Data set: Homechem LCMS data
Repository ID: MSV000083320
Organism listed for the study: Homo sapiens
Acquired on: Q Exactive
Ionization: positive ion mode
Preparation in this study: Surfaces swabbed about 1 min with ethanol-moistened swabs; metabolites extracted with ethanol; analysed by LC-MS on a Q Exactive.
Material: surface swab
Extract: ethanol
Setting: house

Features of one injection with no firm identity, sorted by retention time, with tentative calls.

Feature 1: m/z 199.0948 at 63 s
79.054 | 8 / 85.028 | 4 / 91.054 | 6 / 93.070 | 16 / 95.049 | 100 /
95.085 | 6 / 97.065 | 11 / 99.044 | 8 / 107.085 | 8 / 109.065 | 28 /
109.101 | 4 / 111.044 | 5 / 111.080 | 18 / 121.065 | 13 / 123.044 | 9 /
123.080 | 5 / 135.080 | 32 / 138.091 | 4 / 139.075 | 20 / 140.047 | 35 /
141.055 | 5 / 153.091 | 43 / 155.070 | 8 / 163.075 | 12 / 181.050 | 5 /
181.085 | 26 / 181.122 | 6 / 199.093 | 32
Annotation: Neutral losses: H2O to 181.085, CH2O2 + H2O to 135.080. Fragments with one fitting formula: 155.070 C8H11O3+, 139.075 C8H11O2+, 135.080 C9H11O+, 123.044 C7H7O2+, 121.065 C8H9O+, 111.080 C7H11O+, 109.065 C7H9O+, 107.085 C8H11+, 99.044 C5H7O2+, 97.065 C6H9O+, 95.085 C7H11+, 95.049 C6H7O+, 93.070 C7H9+, 91.054 C7H7+, 79.054 C6H7+.

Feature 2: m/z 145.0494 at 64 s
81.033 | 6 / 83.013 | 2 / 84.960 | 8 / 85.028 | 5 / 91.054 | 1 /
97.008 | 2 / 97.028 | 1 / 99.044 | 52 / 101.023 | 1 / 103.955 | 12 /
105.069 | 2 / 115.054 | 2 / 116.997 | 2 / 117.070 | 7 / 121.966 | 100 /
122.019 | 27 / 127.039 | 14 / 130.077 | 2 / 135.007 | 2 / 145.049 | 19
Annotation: The ion is C6H9O4+. Some main peaks are unassigned, so the spectrum may be mixed.

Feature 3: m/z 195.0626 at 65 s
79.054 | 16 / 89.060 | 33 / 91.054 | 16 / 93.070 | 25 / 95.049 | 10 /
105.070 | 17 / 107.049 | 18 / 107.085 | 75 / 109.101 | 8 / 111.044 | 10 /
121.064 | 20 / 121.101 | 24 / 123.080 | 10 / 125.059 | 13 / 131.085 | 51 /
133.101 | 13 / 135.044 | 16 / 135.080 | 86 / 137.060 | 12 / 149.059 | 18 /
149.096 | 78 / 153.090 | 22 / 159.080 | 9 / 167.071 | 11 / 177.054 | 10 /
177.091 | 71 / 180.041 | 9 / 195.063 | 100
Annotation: Ion formula probably C8H12NaO4+.

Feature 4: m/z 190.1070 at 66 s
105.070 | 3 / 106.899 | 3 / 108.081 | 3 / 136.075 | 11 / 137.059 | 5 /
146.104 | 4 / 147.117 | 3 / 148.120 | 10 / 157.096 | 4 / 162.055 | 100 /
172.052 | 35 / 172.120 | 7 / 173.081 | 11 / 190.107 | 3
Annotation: Ion formula probably C8H16NO4+. A better scan would help confirm this. Some main peaks are unassigned, so the spectrum may be mixed.

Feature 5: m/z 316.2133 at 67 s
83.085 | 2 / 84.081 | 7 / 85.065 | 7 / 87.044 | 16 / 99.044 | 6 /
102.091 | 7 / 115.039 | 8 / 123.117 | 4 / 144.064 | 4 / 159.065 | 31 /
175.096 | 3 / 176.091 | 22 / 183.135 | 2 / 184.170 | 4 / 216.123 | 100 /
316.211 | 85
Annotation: Fragments with one fitting formula: 159.065 C7H11O4+, 115.039 C5H7O3+, 102.091 C5H12NO+, 99.044 C5H7O2+, 87.044 C4H7O2+, 85.065 C5H9O+, 84.081 C5H10N+.

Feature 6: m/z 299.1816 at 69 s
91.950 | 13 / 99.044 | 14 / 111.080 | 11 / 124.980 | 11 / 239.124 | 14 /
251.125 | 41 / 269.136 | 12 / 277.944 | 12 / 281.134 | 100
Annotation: Fragments with one fitting formula: 99.044 C5H7O2+.

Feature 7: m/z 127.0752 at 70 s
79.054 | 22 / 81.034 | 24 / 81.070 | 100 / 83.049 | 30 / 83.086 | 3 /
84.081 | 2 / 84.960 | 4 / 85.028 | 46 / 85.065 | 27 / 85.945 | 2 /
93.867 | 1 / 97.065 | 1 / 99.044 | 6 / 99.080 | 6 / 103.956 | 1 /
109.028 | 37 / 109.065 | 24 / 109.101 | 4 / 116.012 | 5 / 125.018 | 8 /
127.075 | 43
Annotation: Ion C7H11O2+, likely [M+H]+ of C7H10O2; structure open. (p = 0.80).
Candidates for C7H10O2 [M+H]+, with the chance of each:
- 2-oxohept-3-enal, CCCC=CC(=O)C=O, p=4%
- 5-propylfuran-3-one, CCCC1=CC(=O)CO1, p=4%
- 2-propylbut-2-enedial, CCCC(C=O)=CC=O, p=4%
- 4-oxohept-2-enal, CCCC(=O)C=CC=O, p=4%
- not listed, p=84%
Annotated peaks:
- 127.075: C7H11O2+ (precursor)
- 109.065: C7H9O+ (H2O lost)
- 99.080: C6H11O+ (CO lost)
- 99.044: C5H7O2+ (C2H4 lost)
- 85.065: C5H9O+ (C2H2O lost)
- 85.028: C4H5O2+ (C3H6 lost)
- 83.049: C5H7O+ (C2H4O lost)
- 81.070: C6H9+ (CH2O2 lost)
- 81.034: C5H5O+ (C2H6O lost)
- 79.054: C6H7+ (CH4O2 lost)

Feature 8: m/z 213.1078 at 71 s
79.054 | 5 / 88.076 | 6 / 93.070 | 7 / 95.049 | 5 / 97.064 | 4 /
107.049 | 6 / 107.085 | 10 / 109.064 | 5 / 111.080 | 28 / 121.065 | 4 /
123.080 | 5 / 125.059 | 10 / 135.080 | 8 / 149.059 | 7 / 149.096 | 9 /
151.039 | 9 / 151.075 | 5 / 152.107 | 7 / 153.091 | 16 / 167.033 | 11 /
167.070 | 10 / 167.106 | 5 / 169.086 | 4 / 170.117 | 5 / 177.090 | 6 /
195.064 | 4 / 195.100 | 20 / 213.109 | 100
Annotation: Not annotated.

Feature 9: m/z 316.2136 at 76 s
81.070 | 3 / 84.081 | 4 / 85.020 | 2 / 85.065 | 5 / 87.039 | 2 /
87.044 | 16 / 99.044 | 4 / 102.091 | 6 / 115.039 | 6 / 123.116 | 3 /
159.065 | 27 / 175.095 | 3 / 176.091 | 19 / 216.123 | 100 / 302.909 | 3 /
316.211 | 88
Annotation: Fragments with one fitting formula: 115.039 C5H7O3+, 102.091 C5H12NO+, 87.044 C4H7O2+.

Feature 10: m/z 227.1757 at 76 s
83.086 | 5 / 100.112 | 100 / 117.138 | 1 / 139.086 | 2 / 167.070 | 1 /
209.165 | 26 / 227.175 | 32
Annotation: [M+H]+ of C12H22N2O2; best candidate, uncertain: 1,8-diazacyclotetradecane-2,7-dione, O=C1CCCCC(=O)NCCCCCCN1. (p = 0.65).
Candidates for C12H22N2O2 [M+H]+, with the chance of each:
- 1,8-diazacyclotetradecane-2,7-dione, O=C1CCCCC(=O)NCCCCCCN1, p=65%
- not listed, p=35%
Annotated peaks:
- 227.175: C12H23N2O2+ (precursor)
- 209.165: C12H21N2O+ (H2O lost)
- 100.112: C6H14N+
- 83.086: C6H11+

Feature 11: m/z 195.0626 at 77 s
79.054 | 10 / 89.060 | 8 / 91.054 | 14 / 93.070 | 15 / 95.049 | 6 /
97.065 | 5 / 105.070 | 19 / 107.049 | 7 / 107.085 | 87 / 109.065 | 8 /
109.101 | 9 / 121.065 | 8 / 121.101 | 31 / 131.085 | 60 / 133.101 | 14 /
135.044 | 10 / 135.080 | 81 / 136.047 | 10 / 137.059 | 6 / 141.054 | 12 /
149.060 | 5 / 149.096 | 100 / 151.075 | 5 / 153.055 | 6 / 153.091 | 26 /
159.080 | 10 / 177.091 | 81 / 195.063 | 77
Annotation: Ion formula probably C8H12NaO4+.

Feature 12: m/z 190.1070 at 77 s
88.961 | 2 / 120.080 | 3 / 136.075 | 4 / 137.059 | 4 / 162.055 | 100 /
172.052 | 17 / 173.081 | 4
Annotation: Ion formula probably C8H16NO4+. Some main peaks are unassigned, so the spectrum may be mixed.

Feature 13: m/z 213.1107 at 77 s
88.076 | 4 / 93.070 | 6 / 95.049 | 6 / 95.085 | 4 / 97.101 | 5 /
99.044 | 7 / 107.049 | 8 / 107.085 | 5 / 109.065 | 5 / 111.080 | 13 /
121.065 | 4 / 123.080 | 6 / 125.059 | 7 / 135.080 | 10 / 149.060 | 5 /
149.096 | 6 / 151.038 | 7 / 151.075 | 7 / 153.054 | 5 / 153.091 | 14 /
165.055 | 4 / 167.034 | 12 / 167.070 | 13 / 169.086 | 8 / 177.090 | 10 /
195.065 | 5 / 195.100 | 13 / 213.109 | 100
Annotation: Neutral losses: H2O to 195.100, 2 H2O to 177.090, C2H6O to 167.070, C2H4O2 to 153.091. Fragments with one fitting formula: 153.054 C8H9O3+, 151.075 C9H11O2+, 149.096 C10H13O+, 135.080 C9H11O+, 125.059 C7H9O2+, 123.080 C8H11O+, 121.065 C8H9O+, 111.080 C7H11O+, 109.065 C7H9O+, 107.085 C8H11+, 107.049 C7H7O+, 99.044 C5H7O2+, 97.101 C7H13+, 95.085 C7H11+, 95.049 C6H7O+, 93.070 C7H9+, 88.076 C4H10NO+.

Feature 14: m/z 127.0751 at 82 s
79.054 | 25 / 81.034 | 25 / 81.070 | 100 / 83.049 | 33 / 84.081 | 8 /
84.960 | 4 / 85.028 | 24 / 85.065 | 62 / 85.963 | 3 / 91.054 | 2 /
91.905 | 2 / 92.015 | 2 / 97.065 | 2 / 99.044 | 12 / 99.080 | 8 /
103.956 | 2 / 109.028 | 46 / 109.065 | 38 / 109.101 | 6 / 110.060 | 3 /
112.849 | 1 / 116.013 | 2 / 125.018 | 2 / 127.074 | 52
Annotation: Ion C7H11O2+, likely [M+H]+ of C7H10O2; structure open. (p = 0.79).
Candidates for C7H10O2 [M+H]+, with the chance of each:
- 2-oxohept-3-enal, CCCC=CC(=O)C=O, p=4%
- 5-propylfuran-3-one, CCCC1=CC(=O)CO1, p=4%
- 2-propylbut-2-enedial, CCCC(C=O)=CC=O, p=4%
- 4-oxohept-2-enal, CCCC(=O)C=CC=O, p=4%
- not listed, p=84%
Annotated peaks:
- 127.074: C7H11O2+ (precursor)
- 109.065: C7H9O+ (H2O lost)
- 99.080: C6H11O+ (CO lost)
- 99.044: C5H7O2+ (C2H4 lost)
- 85.065: C5H9O+ (C2H2O lost)
- 85.028: C4H5O2+ (C3H6 lost)
- 83.049: C5H7O+ (C2H4O lost)
- 81.070: C6H9+ (CH2O2 lost)
- 81.034: C5H5O+ (C2H6O lost)
- 79.054: C6H7+ (CH4O2 lost)

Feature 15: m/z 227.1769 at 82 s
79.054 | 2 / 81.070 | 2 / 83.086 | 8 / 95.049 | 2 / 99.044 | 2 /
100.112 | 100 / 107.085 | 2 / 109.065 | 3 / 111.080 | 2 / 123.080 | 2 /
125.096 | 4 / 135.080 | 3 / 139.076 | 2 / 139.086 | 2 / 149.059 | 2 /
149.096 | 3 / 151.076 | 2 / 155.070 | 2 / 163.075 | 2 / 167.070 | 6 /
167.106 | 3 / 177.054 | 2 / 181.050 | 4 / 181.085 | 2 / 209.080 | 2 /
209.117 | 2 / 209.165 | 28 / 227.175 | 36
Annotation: Fragments with one fitting formula: 100.112 C6H14N+, 83.086 C6H11+.

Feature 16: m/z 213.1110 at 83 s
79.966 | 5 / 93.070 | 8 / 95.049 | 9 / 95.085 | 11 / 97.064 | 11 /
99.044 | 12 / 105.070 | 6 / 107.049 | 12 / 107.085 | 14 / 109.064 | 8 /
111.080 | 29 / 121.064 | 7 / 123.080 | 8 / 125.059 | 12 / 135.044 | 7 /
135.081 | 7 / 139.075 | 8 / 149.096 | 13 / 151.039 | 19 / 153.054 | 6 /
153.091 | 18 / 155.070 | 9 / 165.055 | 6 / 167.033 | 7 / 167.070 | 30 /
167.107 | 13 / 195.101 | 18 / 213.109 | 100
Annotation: Neutral losses: H2O to 195.101, CH2O2 to 167.107, C2H6O to 167.070, C2H4O2 to 153.091. Fragments with one fitting formula: 167.107 C10H15O2+, 167.070 C9H11O3+, 155.070 C8H11O3+, 153.054 C8H9O3+, 149.096 C10H13O+, 135.081 C9H11O+, 125.059 C7H9O2+, 123.080 C8H11O+, 111.080 C7H11O+, 109.064 C7H9O+, 107.085 C8H11+, 107.049 C7H7O+, 105.070 C8H9+, 99.044 C5H7O2+, 97.064 C6H9O+, 95.085 C7H11+, 95.049 C6H7O+, 93.070 C7H9+.

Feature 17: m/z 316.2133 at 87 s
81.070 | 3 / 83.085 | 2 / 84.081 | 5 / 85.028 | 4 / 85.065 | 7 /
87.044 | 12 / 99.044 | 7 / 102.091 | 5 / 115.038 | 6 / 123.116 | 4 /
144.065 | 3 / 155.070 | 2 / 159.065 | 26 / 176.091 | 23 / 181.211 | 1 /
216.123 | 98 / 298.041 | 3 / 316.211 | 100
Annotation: Fragments with one fitting formula: 159.065 C7H11O4+, 115.038 C5H7O3+, 102.091 C5H12NO+, 99.044 C5H7O2+, 87.044 C4H7O2+, 85.065 C5H9O+, 84.081 C5H10N+.

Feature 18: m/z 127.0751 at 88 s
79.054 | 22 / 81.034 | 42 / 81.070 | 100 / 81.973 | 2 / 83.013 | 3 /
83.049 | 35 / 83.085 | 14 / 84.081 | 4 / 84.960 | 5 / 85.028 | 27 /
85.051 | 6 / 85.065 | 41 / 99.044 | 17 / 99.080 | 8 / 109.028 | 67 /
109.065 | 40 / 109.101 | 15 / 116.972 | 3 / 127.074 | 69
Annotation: Ion C7H11O2+, likely [M+H]+ of C7H10O2; structure open. (p = 0.78).
Candidates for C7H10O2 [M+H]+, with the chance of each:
- 2-oxohept-3-enal, CCCC=CC(=O)C=O, p=4%
- 5-propylfuran-3-one, CCCC1=CC(=O)CO1, p=4%
- 2-propylbut-2-enedial, CCCC(C=O)=CC=O, p=4%
- 4-oxohept-2-enal, CCCC(=O)C=CC=O, p=4%
- not listed, p=84%
Annotated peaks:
- 127.074: C7H11O2+ (precursor)
- 109.065: C7H9O+ (H2O lost)
- 99.080: C6H11O+ (CO lost)
- 99.044: C5H7O2+ (C2H4 lost)
- 85.065: C5H9O+ (C2H2O lost)
- 85.028: C4H5O2+ (C3H6 lost)
- 83.085: C6H11+ (CO2 lost)
- 83.049: C5H7O+ (C2H4O lost)
- 81.070: C6H9+ (CH2O2 lost)
- 81.034: C5H5O+ (C2H6O lost)
- 79.054: C6H7+ (CH4O2 lost)

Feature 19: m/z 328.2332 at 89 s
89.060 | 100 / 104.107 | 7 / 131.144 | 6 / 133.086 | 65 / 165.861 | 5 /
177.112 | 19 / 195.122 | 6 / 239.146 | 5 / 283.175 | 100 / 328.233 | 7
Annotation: [M+NH4]+ of C14H30O7; best candidate, uncertain: CCOCCOCCOCCOCCOCCOCCO. Class: Organooxygen compounds. (p = 0.63).
Candidates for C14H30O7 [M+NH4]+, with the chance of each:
- CCOCCOCCOCCOCCOCCOCCO, p=63%
- not listed, p=37%
Annotated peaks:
- 328.233: C14H34NO7+ (precursor)
- 283.175: C12H27O7+ (C2H7N lost)
- 195.122: C8H19O5+
- 177.112: C8H17O4+
- 133.086: C6H13O3+
- 89.060: C4H9O2+
